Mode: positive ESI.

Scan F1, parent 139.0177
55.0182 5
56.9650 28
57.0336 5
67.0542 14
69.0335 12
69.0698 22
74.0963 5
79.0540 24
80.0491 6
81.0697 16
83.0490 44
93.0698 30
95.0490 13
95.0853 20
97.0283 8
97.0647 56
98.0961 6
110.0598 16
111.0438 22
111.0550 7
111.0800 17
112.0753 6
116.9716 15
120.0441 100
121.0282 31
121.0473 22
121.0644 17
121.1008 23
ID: Likely calcium adduct ion: CaC4H7N2O+. A better scan would help confirm this. Confidence 0.77. RT = 391 s

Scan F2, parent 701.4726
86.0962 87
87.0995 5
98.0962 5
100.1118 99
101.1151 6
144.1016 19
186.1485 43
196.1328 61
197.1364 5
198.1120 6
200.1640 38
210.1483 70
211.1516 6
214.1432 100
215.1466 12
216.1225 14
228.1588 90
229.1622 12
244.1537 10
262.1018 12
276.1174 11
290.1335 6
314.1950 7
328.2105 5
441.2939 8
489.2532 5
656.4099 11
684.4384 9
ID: Fragments with one fitting formula: 144.1016 C7H14NO2+, 100.1118 C6H14N+, 98.0962 C6H12N+, 86.0962 C5H12N+. RT = 398 s

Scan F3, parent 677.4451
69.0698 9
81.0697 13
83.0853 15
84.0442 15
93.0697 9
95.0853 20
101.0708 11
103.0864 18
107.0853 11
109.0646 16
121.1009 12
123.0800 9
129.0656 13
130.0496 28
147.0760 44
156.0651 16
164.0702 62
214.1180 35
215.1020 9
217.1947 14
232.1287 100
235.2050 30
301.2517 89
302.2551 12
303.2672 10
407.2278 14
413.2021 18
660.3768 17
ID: Ion formula probably C36H61N4O8+. A better scan would help confirm this. Confidence 0.57. RT = 401 s.
Peak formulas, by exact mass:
m/z 413.2021 C18H29N4O7+
m/z 407.2278 C20H31N4O5+
m/z 303.2672 C21H35O+
m/z 301.2517 C21H33O+
m/z 235.2050 C16H27O+
m/z 232.1287 C9H18N3O4+
m/z 217.1947 C16H25+
m/z 215.1020 C9H15N2O4+
m/z 214.1180 C9H16N3O3+
m/z 164.0702 C9H10NO2+
m/z 156.0651 C7H10NO3+
m/z 147.0760 C5H11N2O3+
m/z 130.0496 C5H8NO3+
m/z 129.0656 C5H9N2O2+
m/z 123.0800 C8H11O+
m/z 121.1009 C9H13+
m/z 109.0646 C7H9O+
m/z 107.0853 C8H11+
m/z 103.0864 C4H11N2O+
m/z 101.0708 C4H9N2O+
m/z 95.0853 C7H11+
m/z 93.0697 C7H9+
m/z 84.0442 C4H6NO+
m/z 83.0853 C6H11+
m/z 81.0697 C6H9+
m/z 69.0698 C5H9+

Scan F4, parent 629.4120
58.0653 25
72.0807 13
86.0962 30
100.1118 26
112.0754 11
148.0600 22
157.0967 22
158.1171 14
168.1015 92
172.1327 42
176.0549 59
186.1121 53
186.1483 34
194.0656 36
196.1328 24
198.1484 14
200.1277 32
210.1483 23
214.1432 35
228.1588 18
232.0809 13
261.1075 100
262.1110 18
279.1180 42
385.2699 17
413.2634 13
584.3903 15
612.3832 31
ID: Likely formula C31H53N3O9 ([M+NH4]+, ion C31H57N4O9+). Likely class: Peptidomimetics. Confidence 0.81. RT = 403 s.
Ranked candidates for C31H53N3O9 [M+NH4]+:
CC1OC(=O)C(C(C)C)N(C)C(=O)C(C(C)C)OC(=O)C(C(C)C)N(C)C(=O)C(C(C)C)OC(=O)C(C(C)C)N(C)C1=O: 21%
enniatin J1, CC(C)C1OC(=O)C(C(C)C)N(C)C(=O)C(C(C)C)OC(=O)C(C(C)C)N(C)C(=O)C(C(C)C)OC(=O)C(C)N(C)C1=O: 20%
CCC1OC(=O)C(C(C)C)N(C)C(=O)C(CC)OC(=O)C(C(C)C)N(C)C(=O)C(C(C)C)OC(=O)C(C(C)C)N(C)C1=O: 10%
other: 49%
Peak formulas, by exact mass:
m/z 612.3832 C31H54N3O9+ (NH3 lost)
m/z 584.3903 C30H54N3O8+ (CH3NO lost)
m/z 413.2634 C21H37N2O6+
m/z 385.2699 C20H37N2O5+
m/z 279.1180 C10H19N2O7+
m/z 261.1075 C10H17N2O6+
m/z 232.0809 C9H14NO6+
m/z 228.1588 C12H22NO3+
m/z 214.1432 C11H20NO3+
m/z 210.1483 C12H20NO2+
m/z 200.1277 C10H18NO3+
m/z 198.1484 C11H20NO2+
m/z 196.1328 C11H18NO2+
m/z 194.0656 C6H12NO6+
m/z 186.1483 C10H20NO2+
m/z 186.1121 C9H16NO3+
m/z 176.0549 C6H10NO5+
m/z 172.1327 C9H18NO2+
m/z 168.1015 C9H14NO2+
m/z 158.1171 C8H16NO2+
m/z 157.0967 C7H13N2O2+
m/z 148.0600 C5H10NO4+
m/z 112.0754 C6H10NO+
m/z 100.1118 C6H14N+
m/z 86.0962 C5H12N+
m/z 72.0807 C4H10N+
m/z 58.0653 C3H8N+

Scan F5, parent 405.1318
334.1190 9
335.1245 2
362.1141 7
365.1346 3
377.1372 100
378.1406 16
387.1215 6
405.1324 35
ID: Ion formula probably C24H21O6+. Confidence 0.58. RT = 404 s.
Peak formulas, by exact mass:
m/z 405.1324 C24H21O6+ precursor
m/z 387.1215 C24H19O5+ (H2O lost)
m/z 377.1372 C23H21O5+ (CO lost)

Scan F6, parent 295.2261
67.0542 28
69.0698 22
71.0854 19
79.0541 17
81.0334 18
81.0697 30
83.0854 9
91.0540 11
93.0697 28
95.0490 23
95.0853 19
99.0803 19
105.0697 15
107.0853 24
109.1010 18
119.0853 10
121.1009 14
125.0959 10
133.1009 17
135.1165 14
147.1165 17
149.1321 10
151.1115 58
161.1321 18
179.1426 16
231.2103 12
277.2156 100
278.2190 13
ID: A weak lead: FA 18:3;O, C18H30O3, [M+H]+. Confidence 0.56. RT = 404 s.
Peak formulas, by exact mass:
m/z 277.2156 C18H29O2+ (H2O lost)
m/z 231.2103 C17H27+ (CH2O2 + H2O lost)
m/z 179.1426 C12H19O+
m/z 161.1321 C12H17+
m/z 151.1115 C10H15O+
m/z 149.1321 C11H17+
m/z 147.1165 C11H15+
m/z 135.1165 C10H15+
m/z 133.1009 C10H13+
m/z 125.0959 C8H13O+
m/z 121.1009 C9H13+
m/z 119.0853 C9H11+
m/z 109.1010 C8H13+
m/z 107.0853 C8H11+
m/z 105.0697 C8H9+
m/z 99.0803 C6H11O+
m/z 95.0853 C7H11+
m/z 95.0490 C6H7O+
m/z 93.0697 C7H9+
m/z 91.0540 C7H7+
m/z 83.0854 C6H11+
m/z 81.0697 C6H9+
m/z 81.0334 C5H5O+
m/z 79.0541 C6H7+
m/z 71.0854 C5H11+
m/z 69.0698 C5H9+
m/z 67.0542 C5H7+

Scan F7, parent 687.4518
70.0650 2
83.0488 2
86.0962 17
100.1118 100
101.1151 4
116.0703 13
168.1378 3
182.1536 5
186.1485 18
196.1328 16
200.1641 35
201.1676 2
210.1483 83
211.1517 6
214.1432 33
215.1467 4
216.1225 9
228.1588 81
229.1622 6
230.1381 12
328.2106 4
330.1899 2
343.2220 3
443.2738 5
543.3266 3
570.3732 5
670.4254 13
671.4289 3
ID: Tentatively CCC(C)C1C(=O)OC(C(C)C)C(=O)N(C)C(C(C)CC)C(=O)OC(C(C)C)C(=O)N(C)C(C(C)O)C(=O)OC(C(C)C)C(=O)N1C or a related isomer (C34H59N3O10, [M+NH4]+). Likely class: Peptidomimetics. Confidence 0.52. RT = 406 s.
Ranked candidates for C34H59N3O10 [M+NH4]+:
CCC(C)C1C(=O)OC(C(C)C)C(=O)N(C)C(C(C)CC)C(=O)OC(C(C)C)C(=O)N(C)C(C(C)O)C(=O)OC(C(C)C)C(=O)N1C: 19%
other: 81%
Peak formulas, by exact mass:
m/z 670.4254 C34H60N3O10+ (NH3 lost)
m/z 570.3732 C29H52N3O8+
m/z 443.2738 C22H39N2O7+
m/z 230.1381 C11H20NO4+
m/z 228.1588 C12H22NO3+
m/z 216.1225 C10H18NO4+
m/z 214.1432 C11H20NO3+
m/z 210.1483 C12H20NO2+
m/z 200.1641 C11H22NO2+
m/z 196.1328 C11H18NO2+
m/z 186.1485 C10H20NO2+
m/z 182.1536 C11H20NO+
m/z 116.0703 C5H10NO2+
m/z 100.1118 C6H14N+
m/z 86.0962 C5H12N+

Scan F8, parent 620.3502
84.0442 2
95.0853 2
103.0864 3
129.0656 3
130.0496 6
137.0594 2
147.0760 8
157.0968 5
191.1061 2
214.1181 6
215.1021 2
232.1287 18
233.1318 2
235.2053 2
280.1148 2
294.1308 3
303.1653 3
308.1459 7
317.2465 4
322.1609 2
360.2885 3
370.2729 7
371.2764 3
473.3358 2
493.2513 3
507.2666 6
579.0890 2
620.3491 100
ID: Likely formula C30H51N3O9 ([M+Na]+, ion C30H51N3NaO9+). Likely class: Peptidomimetics. This ion alone may not settle the call. Confidence 0.89. RT = 412 s.
Peak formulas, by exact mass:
m/z 620.3491 C30H51N3NaO9+ precursor
m/z 507.2666 C24H40N2NaO8+
m/z 370.2729 C24H36NO2+
m/z 360.2885 C23H38NO2+
m/z 317.2465 C21H33O2+
m/z 294.1308 C13H21NNaO5+
m/z 280.1148 C12H19NNaO5+
m/z 235.2053 C16H27O+
m/z 232.1287 C9H18N3O4+
m/z 215.1021 C9H15N2O4+
m/z 214.1181 C9H16N3O3+
m/z 191.1061 C12H15O2+
m/z 157.0968 C7H13N2O2+
m/z 147.0760 C5H11N2O3+
m/z 137.0594 C8H9O2+
m/z 130.0496 C5H8NO3+
m/z 129.0656 C5H9N2O2+
m/z 103.0864 C4H11N2O+
m/z 95.0853 C7H11+
m/z 84.0442 C4H6NO+

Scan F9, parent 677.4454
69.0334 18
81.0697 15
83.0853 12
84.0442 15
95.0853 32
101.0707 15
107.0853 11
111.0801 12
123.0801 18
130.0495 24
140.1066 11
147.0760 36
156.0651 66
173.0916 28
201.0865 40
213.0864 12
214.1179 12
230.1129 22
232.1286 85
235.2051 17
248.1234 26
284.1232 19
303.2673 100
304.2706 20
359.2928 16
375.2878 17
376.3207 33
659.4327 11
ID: Ion formula probably C36H61N4O8+. Confidence 0.74. RT = 414 s.
Peak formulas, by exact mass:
m/z 376.3207 C24H42NO2+
m/z 375.2878 C24H39O3+
m/z 359.2928 C24H39O2+
m/z 303.2673 C21H35O+
m/z 284.1232 C12H18N3O5+
m/z 248.1234 C9H18N3O5+
m/z 235.2051 C16H27O+
m/z 232.1286 C9H18N3O4+
m/z 230.1129 C9H16N3O4+
m/z 214.1179 C9H16N3O3+
m/z 213.0864 C9H13N2O4+
m/z 201.0865 C8H13N2O4+
m/z 173.0916 C7H13N2O3+
m/z 156.0651 C7H10NO3+
m/z 147.0760 C5H11N2O3+
m/z 140.1066 C8H14NO+
m/z 130.0495 C5H8NO3+
m/z 123.0801 C8H11O+
m/z 111.0801 C7H11O+
m/z 107.0853 C8H11+
m/z 101.0707 C4H9N2O+
m/z 95.0853 C7H11+
m/z 84.0442 C4H6NO+
m/z 83.0853 C6H11+
m/z 81.0697 C6H9+
m/z 69.0334 C4H5O+

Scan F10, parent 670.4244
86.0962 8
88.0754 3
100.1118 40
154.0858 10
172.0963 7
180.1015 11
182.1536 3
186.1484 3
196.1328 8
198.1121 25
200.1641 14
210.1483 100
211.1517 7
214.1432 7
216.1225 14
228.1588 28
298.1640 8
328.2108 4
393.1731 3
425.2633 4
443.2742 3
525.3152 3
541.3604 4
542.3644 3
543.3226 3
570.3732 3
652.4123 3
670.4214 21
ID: Tentatively CCC(C)C1C(=O)OC(C(C)C)C(=O)N(C)C(C(C)CC)C(=O)OC(C(C)C)C(=O)N(C)C(C(C)O)C(=O)OC(C(C)C)C(=O)N1C or a related isomer (C34H59N3O10, [M+H]+). Likely class: Peptidomimetics. Confidence 0.51. RT = 415 s.
Ranked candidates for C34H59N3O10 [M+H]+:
CCC(C)C1C(=O)OC(C(C)C)C(=O)N(C)C(C(C)CC)C(=O)OC(C(C)C)C(=O)N(C)C(C(C)O)C(=O)OC(C(C)C)C(=O)N1C: 32%
other: 68%
Peak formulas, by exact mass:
m/z 670.4214 C34H60N3O10+ precursor
m/z 298.1640 C15H24NO5+
m/z 228.1588 C12H22NO3+
m/z 216.1225 C10H18NO4+
m/z 214.1432 C11H20NO3+
m/z 210.1483 C12H20NO2+
m/z 200.1641 C11H22NO2+
m/z 198.1121 C10H16NO3+
m/z 196.1328 C11H18NO2+
m/z 180.1015 C10H14NO2+
m/z 172.0963 C8H14NO3+
m/z 154.0858 C8H12NO2+
m/z 100.1118 C6H14N+
m/z 86.0962 C5H12N+

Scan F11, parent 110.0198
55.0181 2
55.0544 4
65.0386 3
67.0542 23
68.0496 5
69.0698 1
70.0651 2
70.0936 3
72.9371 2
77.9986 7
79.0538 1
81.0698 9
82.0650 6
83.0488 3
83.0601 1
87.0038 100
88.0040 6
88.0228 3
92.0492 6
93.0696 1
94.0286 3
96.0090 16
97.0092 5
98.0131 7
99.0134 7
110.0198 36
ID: No confident match or formula. RT = 416 s

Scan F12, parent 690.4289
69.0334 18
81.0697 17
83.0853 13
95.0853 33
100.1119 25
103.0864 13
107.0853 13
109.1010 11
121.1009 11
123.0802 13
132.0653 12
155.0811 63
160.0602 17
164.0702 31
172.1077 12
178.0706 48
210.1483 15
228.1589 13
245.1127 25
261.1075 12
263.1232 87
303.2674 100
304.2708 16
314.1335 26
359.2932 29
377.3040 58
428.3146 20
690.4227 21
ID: Ion formula probably C35H61N3NaO9+. This ion alone may not settle the call. Confidence 0.56. RT = 422 s.
Peak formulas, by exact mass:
m/z 690.4227 C35H61N3NaO9+ precursor
m/z 428.3146 C27H42NO3+
m/z 377.3040 C24H41O3+
m/z 359.2932 C24H39O2+
m/z 314.1335 C13H20N3O6+
m/z 303.2674 C21H35O+
m/z 263.1232 C10H19N2O6+
m/z 261.1075 C10H17N2O6+
m/z 245.1127 C10H17N2O5+
m/z 228.1589 C12H22NO3+
m/z 210.1483 C12H20NO2+
m/z 178.0706 C6H12NO5+
m/z 172.1077 C7H14N3O2+
m/z 164.0702 C9H10NO2+
m/z 160.0602 C6H10NO4+
m/z 155.0811 C7H11N2O2+
m/z 132.0653 C5H10NO3+
m/z 123.0802 C8H11O+
m/z 121.1009 C9H13+
m/z 109.1010 C8H13+
m/z 107.0853 C8H11+
m/z 103.0864 C4H11N2O+
m/z 100.1119 C6H14N+
m/z 95.0853 C7H11+
m/z 83.0853 C6H11+
m/z 81.0697 C6H9+
m/z 69.0334 C4H5O+

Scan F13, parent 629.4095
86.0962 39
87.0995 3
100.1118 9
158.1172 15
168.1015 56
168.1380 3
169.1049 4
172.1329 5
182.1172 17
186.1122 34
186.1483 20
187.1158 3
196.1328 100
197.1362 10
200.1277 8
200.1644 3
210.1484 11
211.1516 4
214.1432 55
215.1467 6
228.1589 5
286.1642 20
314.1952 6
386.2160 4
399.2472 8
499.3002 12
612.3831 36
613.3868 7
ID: Tentatively enniatin J1, CC(C)C1OC(=O)C(C(C)C)N(C)C(=O)C(C(C)C)OC(=O)C(C(C)C)N(C)C(=O)C(C(C)C)OC(=O)C(C)N(C)C1=O or a related isomer (C31H53N3O9, [M+NH4]+). Likely class: Peptidomimetics. Confidence 0.52. RT = 424 s.
Ranked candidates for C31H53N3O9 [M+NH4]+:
enniatin J1, CC(C)C1OC(=O)C(C(C)C)N(C)C(=O)C(C(C)C)OC(=O)C(C(C)C)N(C)C(=O)C(C(C)C)OC(=O)C(C)N(C)C1=O: 42%
CC1OC(=O)C(C(C)C)N(C)C(=O)C(C(C)C)OC(=O)C(C(C)C)N(C)C(=O)C(C(C)C)OC(=O)C(C(C)C)N(C)C1=O: 24%
other: 34%
Peak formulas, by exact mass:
m/z 612.3831 C31H54N3O9+ (NH3 lost)
m/z 499.3002 C25H43N2O8+
m/z 399.2472 C20H35N2O6+
m/z 386.2160 C19H32NO7+
m/z 314.1952 C16H28NO5+
m/z 286.1642 C14H24NO5+
m/z 228.1589 C12H22NO3+
m/z 214.1432 C11H20NO3+
m/z 210.1484 C12H20NO2+
m/z 200.1277 C10H18NO3+
m/z 196.1328 C11H18NO2+
m/z 186.1483 C10H20NO2+
m/z 186.1122 C9H16NO3+
m/z 182.1172 C10H16NO2+
m/z 172.1329 C9H18NO2+
m/z 168.1015 C9H14NO2+
m/z 158.1172 C8H16NO2+
m/z 100.1118 C6H14N+
m/z 86.0962 C5H12N+

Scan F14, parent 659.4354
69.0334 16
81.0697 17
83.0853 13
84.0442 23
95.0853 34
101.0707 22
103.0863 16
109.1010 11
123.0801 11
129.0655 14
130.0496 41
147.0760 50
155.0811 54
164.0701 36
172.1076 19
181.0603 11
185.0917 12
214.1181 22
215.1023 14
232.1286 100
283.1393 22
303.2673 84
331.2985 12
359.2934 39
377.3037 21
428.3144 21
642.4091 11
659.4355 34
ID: Tentatively Fusaristatin A, C=C1NC(=O)C(C)C(CCC(C)C(=O)C=CC(C)=CCCC(C)CCCCCC)OC(=O)C(CCC(N)=O)NC(=O)C(C)CNC1=O or a related isomer (C36H58N4O7, [M+H]+). Confidence 0.69. RT = 429 s.
Ranked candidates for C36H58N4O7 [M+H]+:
Fusaristatin A, C=C1NC(=O)C(C)C(CCC(C)C(=O)C=CC(C)=CCCC(C)CCCCCC)OC(=O)C(CCC(N)=O)NC(=O)C(C)CNC1=O: 69%
other: 31%
Peak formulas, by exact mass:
m/z 659.4355 C36H59N4O7+ precursor
m/z 642.4091 C36H56N3O7+ (NH3 lost)
m/z 428.3144 C27H42NO3+
m/z 377.3037 C24H41O3+
m/z 359.2934 C24H39O2+
m/z 331.2985 C23H39O+
m/z 303.2673 C21H35O+
m/z 283.1393 C12H19N4O4+
m/z 232.1286 C9H18N3O4+
m/z 215.1023 C9H15N2O4+
m/z 214.1181 C9H16N3O3+
m/z 185.0917 C8H13N2O3+
m/z 181.0603 C8H9N2O3+
m/z 172.1076 C7H14N3O2+
m/z 164.0701 C9H10NO2+
m/z 155.0811 C7H11N2O2+
m/z 147.0760 C5H11N2O3+
m/z 130.0496 C5H8NO3+
m/z 129.0655 C5H9N2O2+
m/z 123.0801 C8H11O+
m/z 109.1010 C8H13+
m/z 103.0863 C4H11N2O+
m/z 101.0707 C4H9N2O+
m/z 95.0853 C7H11+
m/z 84.0442 C4H6NO+
m/z 83.0853 C6H11+
m/z 81.0697 C6H9+
m/z 69.0334 C4H5O+

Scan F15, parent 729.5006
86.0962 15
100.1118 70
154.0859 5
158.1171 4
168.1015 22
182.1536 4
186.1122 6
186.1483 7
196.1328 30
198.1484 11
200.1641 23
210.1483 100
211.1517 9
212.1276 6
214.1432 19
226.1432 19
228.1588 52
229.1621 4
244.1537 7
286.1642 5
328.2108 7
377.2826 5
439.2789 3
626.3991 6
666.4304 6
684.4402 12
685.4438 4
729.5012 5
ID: Fragments with one fitting formula: 100.1118 C6H14N+, 86.0962 C5H12N+. Tentative formulas, best first: C40H70N2NaO8+ 0.21. RT = 430 s

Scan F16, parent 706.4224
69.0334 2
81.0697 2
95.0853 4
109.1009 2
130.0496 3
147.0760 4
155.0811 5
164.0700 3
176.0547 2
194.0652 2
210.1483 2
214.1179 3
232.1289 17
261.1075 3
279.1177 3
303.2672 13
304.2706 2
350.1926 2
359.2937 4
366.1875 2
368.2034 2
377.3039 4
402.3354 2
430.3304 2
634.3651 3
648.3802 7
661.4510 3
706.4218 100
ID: Likely formula C35H61N3O10 ([M+Na]+, ion C35H61N3NaO10+). Likely class: Peptidomimetics. A better scan would help confirm this. Confidence 0.89. RT = 431 s.
Peak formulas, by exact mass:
m/z 706.4218 C35H61N3NaO10+ precursor
m/z 648.3802 C32H55N3NaO9+ (C3H6O lost)
m/z 634.3651 C31H53N3NaO9+ (C4H8O lost)
m/z 430.3304 C27H44NO3+
m/z 402.3354 C26H44NO2+
m/z 377.3039 C24H41O3+
m/z 359.2937 C24H39O2+
m/z 303.2672 C21H35O+
m/z 279.1177 C10H19N2O7+
m/z 261.1075 C10H17N2O6+
m/z 232.1289 C9H18N3O4+
m/z 214.1179 C9H16N3O3+
m/z 210.1483 C12H20NO2+
m/z 194.0652 C6H12NO6+
m/z 176.0547 C6H10NO5+
m/z 164.0700 C9H10NO2+
m/z 155.0811 C7H11N2O2+
m/z 147.0760 C5H11N2O3+
m/z 130.0496 C5H8NO3+
m/z 109.1009 C8H13+
m/z 95.0853 C7H11+
m/z 81.0697 C6H9+
m/z 69.0334 C4H5O+

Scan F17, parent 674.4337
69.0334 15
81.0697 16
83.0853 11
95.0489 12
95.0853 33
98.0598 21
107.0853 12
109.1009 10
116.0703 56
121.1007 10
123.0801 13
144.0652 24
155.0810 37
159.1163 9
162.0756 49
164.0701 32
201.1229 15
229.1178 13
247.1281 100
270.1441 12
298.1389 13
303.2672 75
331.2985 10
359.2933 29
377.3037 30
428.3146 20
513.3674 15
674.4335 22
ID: Tentatively Fusaristatin B, C=C1NC(=O)C(C)C(CCC(C)C(=O)C=CC(C)=CCCC(C)CCCCCC)OC(=O)C(CCCC(=O)O)NC(=O)C(C)CNC1=O or a related isomer (C37H59N3O8, [M+H]+). Confidence 0.51. RT = 438 s.
Ranked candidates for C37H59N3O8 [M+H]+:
Fusaristatin B, C=C1NC(=O)C(C)C(CCC(C)C(=O)C=CC(C)=CCCC(C)CCCCCC)OC(=O)C(CCCC(=O)O)NC(=O)C(C)CNC1=O: 38%
other: 62%
Peak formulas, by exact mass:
m/z 674.4335 C37H60N3O8+ precursor
m/z 513.3674 C31H49N2O4+
m/z 428.3146 C27H42NO3+
m/z 377.3037 C24H41O3+
m/z 359.2933 C24H39O2+
m/z 331.2985 C23H39O+
m/z 303.2672 C21H35O+
m/z 298.1389 C13H20N3O5+
m/z 270.1441 C12H20N3O4+
m/z 247.1281 C10H19N2O5+
m/z 229.1178 C10H17N2O4+
m/z 201.1229 C9H17N2O3+
m/z 164.0701 C9H10NO2+
m/z 162.0756 C6H12NO4+
m/z 159.1163 C12H15+
m/z 155.0810 C7H11N2O2+
m/z 144.0652 C6H10NO3+
m/z 123.0801 C8H11O+
m/z 121.1007 C9H13+
m/z 116.0703 C5H10NO2+
m/z 109.1009 C8H13+
m/z 107.0853 C8H11+
m/z 98.0598 C5H8NO+
m/z 95.0853 C7H11+
m/z 95.0489 C6H7O+
m/z 83.0853 C6H11+
m/z 81.0697 C6H9+
m/z 69.0334 C4H5O+

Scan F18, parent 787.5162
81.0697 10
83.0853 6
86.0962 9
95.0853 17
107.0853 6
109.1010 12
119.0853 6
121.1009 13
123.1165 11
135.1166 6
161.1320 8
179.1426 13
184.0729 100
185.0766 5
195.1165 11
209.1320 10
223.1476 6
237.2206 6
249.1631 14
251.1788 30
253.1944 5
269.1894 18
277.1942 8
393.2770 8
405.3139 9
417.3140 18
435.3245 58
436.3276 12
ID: Fragments with one fitting formula: 161.1320 C12H17+, 135.1166 C10H15+, 123.1165 C9H15+, 121.1009 C9H13+, 119.0853 C9H11+, 109.1010 C8H13+, 107.0853 C8H11+, 95.0853 C7H11+, 86.0962 C5H12N+, 83.0853 C6H11+, 81.0697 C6H9+. RT = 442 s

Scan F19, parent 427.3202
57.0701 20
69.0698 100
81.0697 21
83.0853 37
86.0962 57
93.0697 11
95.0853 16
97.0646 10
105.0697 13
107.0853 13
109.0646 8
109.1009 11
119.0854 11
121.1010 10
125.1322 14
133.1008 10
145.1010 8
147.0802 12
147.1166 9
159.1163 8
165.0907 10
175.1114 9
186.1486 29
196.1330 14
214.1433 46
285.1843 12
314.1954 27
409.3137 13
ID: Fragments with one fitting formula: 159.1163 C12H15+, 147.1166 C11H15+, 145.1010 C11H13+, 133.1008 C10H13+, 125.1322 C9H17+, 121.1010 C9H13+, 119.0854 C9H11+, 109.1009 C8H13+, 109.0646 C7H9O+, 107.0853 C8H11+, 105.0697 C8H9+, 97.0646 C6H9O+, 95.0853 C7H11+, 93.0697 C7H9+, 86.0962 C5H12N+, 83.0853 C6H11+, 81.0697 C6H9+, 69.0698 C5H9+, 57.0701 C4H9+. RT = 442 s

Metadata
Organism: Alternaria
Instrument: Q Exactive
Method: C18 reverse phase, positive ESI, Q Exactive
Material: fungal culture extract
Time: 3 weeks
Extract: ethyl acetate
Study: Chemical and Genetic Fungal Diversity
